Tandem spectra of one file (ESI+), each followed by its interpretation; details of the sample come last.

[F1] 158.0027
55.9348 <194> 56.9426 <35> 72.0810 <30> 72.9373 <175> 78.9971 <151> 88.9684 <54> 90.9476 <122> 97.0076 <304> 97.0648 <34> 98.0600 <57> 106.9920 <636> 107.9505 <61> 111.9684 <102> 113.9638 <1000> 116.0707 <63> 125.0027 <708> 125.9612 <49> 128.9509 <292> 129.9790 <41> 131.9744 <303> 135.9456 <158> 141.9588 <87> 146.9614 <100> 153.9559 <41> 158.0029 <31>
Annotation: Probably not a sample metabolite as such: iron adduct ion, FeC5H10O2+. This scan alone may not settle the call. Eluted at 0.4 min.

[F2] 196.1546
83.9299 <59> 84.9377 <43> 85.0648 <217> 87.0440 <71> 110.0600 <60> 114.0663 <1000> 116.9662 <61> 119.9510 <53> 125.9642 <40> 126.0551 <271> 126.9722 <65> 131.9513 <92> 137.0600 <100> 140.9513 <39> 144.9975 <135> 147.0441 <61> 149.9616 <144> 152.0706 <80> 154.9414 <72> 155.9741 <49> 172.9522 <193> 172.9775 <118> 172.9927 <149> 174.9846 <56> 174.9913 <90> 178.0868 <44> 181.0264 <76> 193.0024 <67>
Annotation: Formula: undetermined. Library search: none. Eluted at 0.4 min.

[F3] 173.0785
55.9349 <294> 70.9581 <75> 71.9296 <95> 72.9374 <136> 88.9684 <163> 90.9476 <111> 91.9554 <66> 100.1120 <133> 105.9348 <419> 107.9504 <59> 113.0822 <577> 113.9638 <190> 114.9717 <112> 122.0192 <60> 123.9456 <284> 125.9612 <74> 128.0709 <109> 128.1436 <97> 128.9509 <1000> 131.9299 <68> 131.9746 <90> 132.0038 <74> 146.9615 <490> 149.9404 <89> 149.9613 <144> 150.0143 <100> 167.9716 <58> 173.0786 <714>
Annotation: Likely inorganic or metal-containing ion. This scan alone may not settle the call. Eluted at 0.4 min.

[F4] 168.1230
81.0700 <47> 84.9597 <153> 89.0597 <1000> [C4H9O2+] 90.0630 <54> 107.0703 <32> 109.0649 <128> 111.0442 <40> 118.0351 <30> 123.0807 <71> 128.0194 <109> 130.9821 <130> 133.0862 <108> [C6H13O3+] 144.9977 <366> 146.0301 <93> 149.1073 <64> 150.0914 <40> 151.0872 <77> 151.0965 <495> [C6H15O4+] 152.1001 <39>
Annotation: [M+NH4]+ of C6H14O4; best candidate, uncertain: Triethylene glycol, OCCOCCOCCO. Eluted at 0.4 min.
Candidates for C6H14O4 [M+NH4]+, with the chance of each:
Triethylene glycol, OCCOCCOCCO (69%)
none of these (31%)

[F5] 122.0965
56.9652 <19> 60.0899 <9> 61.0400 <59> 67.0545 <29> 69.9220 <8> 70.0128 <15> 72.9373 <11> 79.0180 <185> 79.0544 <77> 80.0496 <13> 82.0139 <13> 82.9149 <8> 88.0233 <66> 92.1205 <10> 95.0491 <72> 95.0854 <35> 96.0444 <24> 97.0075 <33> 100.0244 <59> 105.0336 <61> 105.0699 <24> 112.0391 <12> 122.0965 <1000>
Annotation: The ion is C8H12N+. This scan alone may not settle the call. Eluted at 0.4 min.

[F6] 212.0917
70.0653 <37> 87.0441 <618> [C4H7O2+] 88.0474 <33> 88.0758 <88> [C4H10NO+] 113.9639 <67> 125.0709 <43> 126.0551 <1000> [C6H8NO2+] 127.0584 <67> 128.9508 <52> 130.1089 <51> 149.0597 <52> [C9H9O2+] 150.0630 <33> 170.9140 <34> 188.9248 <71> 193.9304 <105> 195.0766 <44> 212.0917 <579> [C10H14NO4+ (precursor)]
Annotation: Likely formula C10H13NO4 ([M+H]+, ion C10H14NO4+). Class: Pyridines and derivatives. Eluted at 0.4 min.
Candidates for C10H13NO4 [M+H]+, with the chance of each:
4-(3-hydroxy-2-methyl-4-oxo-1-pyridinyl)butanoic acid, Cc1c(O)c(=O)ccn1CCCC(=O)O (18%)
4-[5-hydroxy-2-(hydroxymethyl)pyridin-1-ium-1-yl]butanoate, O=C([O-])CCC[n+]1cc(O)ccc1CO (4%)
none of these (78%)

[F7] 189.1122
69.0338 <126> [C4H5O+] 72.0810 <72> 84.0444 <121> 85.0285 <70> [C4H5O2+] 85.0649 <86> [C5H9O+] 93.0699 <105> [C7H9+] 95.0491 <1000> [C6H7O+] 98.0601 <80> 100.0755 <89> 105.9630 <105> 109.0649 <407> [C7H9O+] 111.0806 <227> [C7H11O+] 113.0598 <154> [C6H9O2+] 121.9662 <80> 128.9510 <244> 130.0501 <121> 131.0711 <69> [C6H11O3+] 139.9824 <87> 142.1229 <113> 144.1021 <369> 145.0495 <74> [C6H9O4+] 149.9609 <85> 153.0910 <598> [C9H13O2+] 159.0332 <70> 166.9877 <72> 167.9772 <113> 170.0809 <117> 171.1014 <83> [C9H15O3+]
Annotation: Likely formula C9H16O4 ([M+H]+, ion C9H17O4+). Eluted at 0.5 min.

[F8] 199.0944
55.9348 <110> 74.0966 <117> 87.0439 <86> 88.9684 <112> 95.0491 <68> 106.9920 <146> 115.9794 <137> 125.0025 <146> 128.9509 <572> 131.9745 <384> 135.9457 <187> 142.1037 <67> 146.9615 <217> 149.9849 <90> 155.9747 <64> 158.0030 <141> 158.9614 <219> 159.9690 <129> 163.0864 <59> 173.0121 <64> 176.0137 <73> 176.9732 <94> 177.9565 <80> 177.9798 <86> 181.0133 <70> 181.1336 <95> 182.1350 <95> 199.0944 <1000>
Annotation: Fragments with one fitting formula: 87.0439 C4H7O2+. Formula: undetermined. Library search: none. Eluted at 0.5 min.

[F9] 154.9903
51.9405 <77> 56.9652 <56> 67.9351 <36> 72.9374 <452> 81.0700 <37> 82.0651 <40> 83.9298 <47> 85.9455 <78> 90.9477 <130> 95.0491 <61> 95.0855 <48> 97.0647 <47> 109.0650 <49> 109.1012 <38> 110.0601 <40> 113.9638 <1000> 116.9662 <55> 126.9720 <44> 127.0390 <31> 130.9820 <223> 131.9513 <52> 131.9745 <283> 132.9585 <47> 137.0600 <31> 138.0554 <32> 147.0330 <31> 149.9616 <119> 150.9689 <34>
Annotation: Likely inorganic or metal-containing ion. Eluted at 0.5 min.

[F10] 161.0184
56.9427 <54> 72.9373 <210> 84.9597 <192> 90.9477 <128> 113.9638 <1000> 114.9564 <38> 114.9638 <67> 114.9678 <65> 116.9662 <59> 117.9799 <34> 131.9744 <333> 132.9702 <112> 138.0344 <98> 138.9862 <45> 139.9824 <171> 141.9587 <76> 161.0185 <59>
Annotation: Likely inorganic or metal-containing ion. Eluted at 0.5 min.

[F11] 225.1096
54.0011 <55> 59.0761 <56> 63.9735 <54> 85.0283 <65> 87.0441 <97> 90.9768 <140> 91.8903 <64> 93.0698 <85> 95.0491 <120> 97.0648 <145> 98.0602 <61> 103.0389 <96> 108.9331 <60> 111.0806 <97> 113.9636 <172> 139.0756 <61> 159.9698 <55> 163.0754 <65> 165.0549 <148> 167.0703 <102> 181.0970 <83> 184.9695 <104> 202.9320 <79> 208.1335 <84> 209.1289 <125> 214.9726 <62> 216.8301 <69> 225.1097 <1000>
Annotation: The ion is C10H18NaO4+. This ion alone may not settle the call. Eluted at 0.5 min.

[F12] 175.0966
55.0183 <115> [C3H3O+] 55.0547 <125> [C4H7+] 55.9348 <145> 69.0702 <219> [C5H9+] 83.0856 <139> [C6H11+] 87.0440 <114> [C4H7O2+] 88.9685 <129> 97.0076 <167> 97.0648 <623> [C6H9O+] 99.0440 <209> [C5H7O2+] 101.0598 <126> [C5H9O2+] 106.9920 <521> 111.0441 <234> [C6H7O2+] 111.0806 <614> [C7H11O+] 115.0755 <575> [C6H11O2+] 125.0026 <1000> 125.9612 <105> 127.0755 <103> [C7H11O2+] 128.9509 <682> 129.0547 <411> [C6H9O3+] 129.0912 <187> [C7H13O2+] 135.9456 <213> 139.0756 <787> [C8H11O2+] 146.9615 <279> 151.9374 <128> 153.9559 <144> 157.0858 <375> [C8H13O3+] 158.0027 <379>
Annotation: Likely formula C8H14O4 ([M+H]+, ion C8H15O4+). Eluted at 0.5 min.

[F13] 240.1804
89.0597 <596> [C4H9O2+] 107.0704 <57> [C4H11O3+ from *OCCOCCO] 133.0862 <333> 142.9481 <38> 151.0970 <33> 177.1119 <45> [C8H17O4+] 193.9299 <54> 195.1231 <1000> [C8H19O5+] 196.1266 <105>
Annotation: [M+NH4]+ of C10H22O5, probably 3,6,9,12-Tetraoxatetradecan-1-ol, CCOCCOCCOCCOCCO. Class: Organooxygen compounds. Eluted at 0.5 min.
Candidates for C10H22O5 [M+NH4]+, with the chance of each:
3,6,9,12-Tetraoxatetradecan-1-ol, CCOCCOCCOCCOCCO (73%)
none of these (27%)

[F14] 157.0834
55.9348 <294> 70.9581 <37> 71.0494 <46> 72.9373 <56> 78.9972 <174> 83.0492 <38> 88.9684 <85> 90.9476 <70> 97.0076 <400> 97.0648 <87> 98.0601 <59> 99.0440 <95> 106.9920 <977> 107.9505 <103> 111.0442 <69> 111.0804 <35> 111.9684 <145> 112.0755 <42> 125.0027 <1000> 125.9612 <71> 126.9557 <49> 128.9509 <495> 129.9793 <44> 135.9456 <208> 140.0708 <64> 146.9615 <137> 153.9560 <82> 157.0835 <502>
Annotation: Best ion formula, uncertain: C6H14NaO3+. This ion alone may not settle the call. Some main peaks are unassigned, so the spectrum may be mixed. Eluted at 0.6 min.

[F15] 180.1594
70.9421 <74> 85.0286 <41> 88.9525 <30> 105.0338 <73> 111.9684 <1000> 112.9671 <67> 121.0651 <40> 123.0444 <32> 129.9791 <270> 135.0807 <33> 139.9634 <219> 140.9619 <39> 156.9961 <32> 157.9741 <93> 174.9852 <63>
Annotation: Likely inorganic or metal-containing ion. Eluted at 0.6 min.

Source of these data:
Organism or sample type: Homo sapiens
MS platform: Q Exactive
Material: stool
Clinical group: schizophrenia
Method: positive mode, Q Exactive
Title: Schizophrenia and aging study
Repository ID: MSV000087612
